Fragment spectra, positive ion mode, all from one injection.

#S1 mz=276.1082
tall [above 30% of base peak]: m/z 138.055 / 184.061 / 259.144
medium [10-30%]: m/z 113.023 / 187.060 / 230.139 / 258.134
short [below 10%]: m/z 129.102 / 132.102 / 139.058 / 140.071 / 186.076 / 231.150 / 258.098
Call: Best ion formula, uncertain: C11H18NO7+. RT = 38 s.
Peak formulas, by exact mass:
- m/z 113.023 C5H5O3+ loss of C6H13NO4
- m/z 132.102 C6H14NO2+ loss of C5H4O5
- m/z 138.055 C7H8NO2+ loss of C4H10O5
- m/z 140.071 C7H10NO2+ loss of C4H8O5
- m/z 184.061 C8H10NO4+ loss of C3H8O3
- m/z 186.076 C8H12NO4+ loss of C3H6O3
- m/z 187.060 C8H11O5+ loss of C3H7NO2
- m/z 258.098 C11H16NO6+ loss of H2O
Possible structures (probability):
- N-Acetylmuramic Acid, CC(=O)NC1C(O)OC(CO)C(O)C1OC(C)C(=O)O as [M+H-H2O]+, p=30%
- C=CC(=O)OC1OC(CO)C(O)C(O)C1NC(C)=O as [M+H]+, p=8%
- something else, p=62%

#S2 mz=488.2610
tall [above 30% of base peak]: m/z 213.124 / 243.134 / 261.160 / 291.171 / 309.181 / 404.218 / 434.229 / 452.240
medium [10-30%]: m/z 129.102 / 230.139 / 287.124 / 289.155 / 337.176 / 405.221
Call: C22H38N3O9+; most likely C22H37N3O9 as [M+H]+. No structure assigned. RT = 40 s.
Peak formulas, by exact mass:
- m/z 213.124 C10H17N2O3+
- m/z 230.139 C11H20NO4+
- m/z 243.134 C11H19N2O4+
- m/z 261.160 C15H21N2O2+
- m/z 287.124 C12H19N2O6+
- m/z 291.171 C16H23N2O3+ loss of C6H15NO6
- m/z 309.181 C16H25N2O4+ loss of C6H13NO5
- m/z 337.176 C17H25N2O5+ loss of C5H13NO4
- m/z 404.218 C21H30N3O5+ loss of CH8O4
- m/z 434.229 C22H32N3O6+ loss of 3 H2O
- m/z 452.240 C22H34N3O7+ loss of 2 H2O

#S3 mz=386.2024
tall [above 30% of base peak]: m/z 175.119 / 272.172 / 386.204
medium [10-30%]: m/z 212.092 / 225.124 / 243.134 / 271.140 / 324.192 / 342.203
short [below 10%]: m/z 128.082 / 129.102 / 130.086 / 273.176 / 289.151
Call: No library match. No confident formula. Small ions: 130.086 C6H12NO2+, 128.082 C5H10N3O+. RT = 41 s

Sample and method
Species: Bradyrhizobium sp. CF659
Instrument: Q Exactive
This injection: method: C18 reverse phase, positive mode, Q Exactive; strain: Bradyrhizobium sp. CF659; material: culture supernatant; medium: R2A; extract: methanol-water (1:1)
Data set: Populus trees 153 microbial isolates
Repository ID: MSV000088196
